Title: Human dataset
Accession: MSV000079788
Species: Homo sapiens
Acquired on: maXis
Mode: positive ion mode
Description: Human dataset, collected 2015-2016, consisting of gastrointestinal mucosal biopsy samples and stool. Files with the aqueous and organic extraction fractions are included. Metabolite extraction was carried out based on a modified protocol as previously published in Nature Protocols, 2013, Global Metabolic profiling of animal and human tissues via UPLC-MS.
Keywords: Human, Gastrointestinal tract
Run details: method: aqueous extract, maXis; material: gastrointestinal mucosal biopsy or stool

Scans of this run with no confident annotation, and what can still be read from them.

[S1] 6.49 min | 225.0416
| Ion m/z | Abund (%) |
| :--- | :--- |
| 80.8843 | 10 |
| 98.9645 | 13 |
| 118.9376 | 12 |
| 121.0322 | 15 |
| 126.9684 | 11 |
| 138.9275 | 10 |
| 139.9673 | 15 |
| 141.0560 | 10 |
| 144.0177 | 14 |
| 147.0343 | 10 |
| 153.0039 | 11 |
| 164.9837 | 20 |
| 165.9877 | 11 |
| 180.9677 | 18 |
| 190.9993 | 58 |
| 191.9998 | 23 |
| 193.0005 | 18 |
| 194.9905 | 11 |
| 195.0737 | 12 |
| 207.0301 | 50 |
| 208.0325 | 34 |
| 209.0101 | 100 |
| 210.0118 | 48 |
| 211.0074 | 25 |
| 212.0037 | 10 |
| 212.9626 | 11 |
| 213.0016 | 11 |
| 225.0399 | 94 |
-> Ion formula probably C10H10ClN2O2+.

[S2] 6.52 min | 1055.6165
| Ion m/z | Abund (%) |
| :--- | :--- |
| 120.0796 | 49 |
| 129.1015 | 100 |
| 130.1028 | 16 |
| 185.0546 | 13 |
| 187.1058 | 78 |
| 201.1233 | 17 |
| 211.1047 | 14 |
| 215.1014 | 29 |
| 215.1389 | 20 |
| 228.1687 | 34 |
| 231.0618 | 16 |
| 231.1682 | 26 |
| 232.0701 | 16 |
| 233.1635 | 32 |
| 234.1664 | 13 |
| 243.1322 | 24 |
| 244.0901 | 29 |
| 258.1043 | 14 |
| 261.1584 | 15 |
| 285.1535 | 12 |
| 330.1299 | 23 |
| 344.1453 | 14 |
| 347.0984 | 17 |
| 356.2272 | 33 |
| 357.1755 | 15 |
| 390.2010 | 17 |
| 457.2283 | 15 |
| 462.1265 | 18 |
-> By mass alone: 120.0796 C8H10N+. Commonly read as 120.0796 (phenylalanine immonium), though other structures fit.

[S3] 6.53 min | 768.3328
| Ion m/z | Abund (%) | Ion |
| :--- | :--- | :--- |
| 110.0701 | 67 | C5H8N3+ |
| 120.0796 | 61 | C8H10N+ |
| 129.1007 | 100 | C6H13N2O+ |
| 130.0641 | 71 | C9H8N+ |
| 130.1030 | 19 |  |
| 132.0784 | 21 | C9H10N+ |
| 136.0748 | 70 | C8H10NO+ |
| 137.0770 | 23 |  |
| 143.1170 | 20 | C7H15N2O+ |
| 159.0924 | 86 |  |
| 173.1284 | 25 | C8H17N2O2+ |
| 183.1506 | 38 |  |
| 185.0902 | 18 | C8H13N2O3+ |
| 185.1626 | 19 | C10H21N2O+ |
| 186.1238 | 31 |  |
| 199.1069 | 42 | C9H15N2O3+ |
| 209.0903 | 18 | C10H13N2O3+ |
| 223.1054 | 18 | C11H15N2O3+ |
| 226.1194 | 21 |  |
| 227.1008 | 31 |  |
| 235.1080 | 23 |  |
| 242.1852 | 31 | C12H24N3O2+ |
| 243.1305 | 18 |  |
| 249.1001 | 20 | C16H13N2O+ |
| 267.1056 | 19 |  |
| 324.1435 | 25 |  |
| 355.1933 | 23 |  |
| 539.2740 | 18 |  |
-> Ion formula probably C40H46N7O9+.

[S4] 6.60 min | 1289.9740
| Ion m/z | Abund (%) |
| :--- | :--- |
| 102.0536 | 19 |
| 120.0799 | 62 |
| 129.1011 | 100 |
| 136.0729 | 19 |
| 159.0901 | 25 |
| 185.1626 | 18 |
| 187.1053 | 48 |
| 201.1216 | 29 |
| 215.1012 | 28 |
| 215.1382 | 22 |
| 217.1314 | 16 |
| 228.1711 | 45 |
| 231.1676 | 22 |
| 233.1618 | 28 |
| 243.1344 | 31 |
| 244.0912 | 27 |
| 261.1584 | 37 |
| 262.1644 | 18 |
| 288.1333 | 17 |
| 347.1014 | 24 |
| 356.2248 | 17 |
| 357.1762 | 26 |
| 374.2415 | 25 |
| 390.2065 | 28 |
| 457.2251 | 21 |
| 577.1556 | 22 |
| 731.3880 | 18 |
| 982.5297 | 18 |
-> By mass alone: 120.0799 C8H10N+, 102.0536 C4H8NO2+. Commonly read as 120.0799 (phenylalanine immonium), though other structures fit.

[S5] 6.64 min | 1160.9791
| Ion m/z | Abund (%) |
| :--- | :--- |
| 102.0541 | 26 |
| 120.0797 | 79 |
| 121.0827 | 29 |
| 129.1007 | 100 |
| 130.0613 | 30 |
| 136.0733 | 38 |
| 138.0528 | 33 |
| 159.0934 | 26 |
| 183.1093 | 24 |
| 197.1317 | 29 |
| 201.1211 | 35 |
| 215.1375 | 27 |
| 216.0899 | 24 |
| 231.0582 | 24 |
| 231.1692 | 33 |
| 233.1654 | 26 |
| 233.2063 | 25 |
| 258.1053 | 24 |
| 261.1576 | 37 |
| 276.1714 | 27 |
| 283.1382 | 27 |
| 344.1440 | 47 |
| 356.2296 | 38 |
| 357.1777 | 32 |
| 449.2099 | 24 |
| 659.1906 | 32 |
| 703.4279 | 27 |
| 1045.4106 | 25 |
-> By mass alone: 120.0797 C8H10N+, 102.0541 C4H8NO2+. Commonly read as 120.0797 (phenylalanine immonium), though other structures fit.

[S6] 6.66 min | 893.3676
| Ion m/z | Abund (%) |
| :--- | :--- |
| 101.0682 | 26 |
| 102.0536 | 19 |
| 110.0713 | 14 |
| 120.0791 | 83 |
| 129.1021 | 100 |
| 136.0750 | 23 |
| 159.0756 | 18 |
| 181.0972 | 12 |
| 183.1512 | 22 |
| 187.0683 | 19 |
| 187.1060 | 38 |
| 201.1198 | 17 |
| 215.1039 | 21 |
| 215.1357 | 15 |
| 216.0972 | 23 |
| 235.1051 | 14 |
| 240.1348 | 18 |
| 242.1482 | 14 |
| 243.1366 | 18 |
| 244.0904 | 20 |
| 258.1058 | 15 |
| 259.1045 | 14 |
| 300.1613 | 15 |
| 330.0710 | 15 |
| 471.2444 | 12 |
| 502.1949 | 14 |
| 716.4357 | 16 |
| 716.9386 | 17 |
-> By mass alone: 129.1021 C6H13N2O+, 102.0536 C4H8NO2+.

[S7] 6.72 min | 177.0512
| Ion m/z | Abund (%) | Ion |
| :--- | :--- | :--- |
| 93.0325 | 4 |  |
| 94.9014 | 3 |  |
| 121.0264 | 27 |  |
| 139.0112 | 4 |  |
| 149.0199 | 100 | C6H6NaO3+ (loss of C2H4) |
| 150.0234 | 21 |  |
| 151.0232 | 2 |  |
-> Ion formula probably C8H10NaO3+. This scan alone may not settle the call.

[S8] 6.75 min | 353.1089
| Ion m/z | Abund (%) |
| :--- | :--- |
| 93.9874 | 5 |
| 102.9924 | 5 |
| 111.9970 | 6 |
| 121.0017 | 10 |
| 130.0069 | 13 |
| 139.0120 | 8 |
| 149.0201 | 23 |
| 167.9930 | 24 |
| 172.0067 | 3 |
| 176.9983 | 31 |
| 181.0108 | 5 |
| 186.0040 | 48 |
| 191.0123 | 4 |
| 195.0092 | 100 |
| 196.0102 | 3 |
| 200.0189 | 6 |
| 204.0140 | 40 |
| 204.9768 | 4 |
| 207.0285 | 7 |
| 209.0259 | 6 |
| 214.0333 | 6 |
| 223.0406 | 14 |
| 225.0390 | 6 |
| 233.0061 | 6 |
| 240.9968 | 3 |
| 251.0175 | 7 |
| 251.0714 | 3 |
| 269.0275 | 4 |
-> Tentative formulas, best first: C15H21N4O2S2+ (100% of fragment height). By mass alone: 139.0120 C5H3N2O3+.
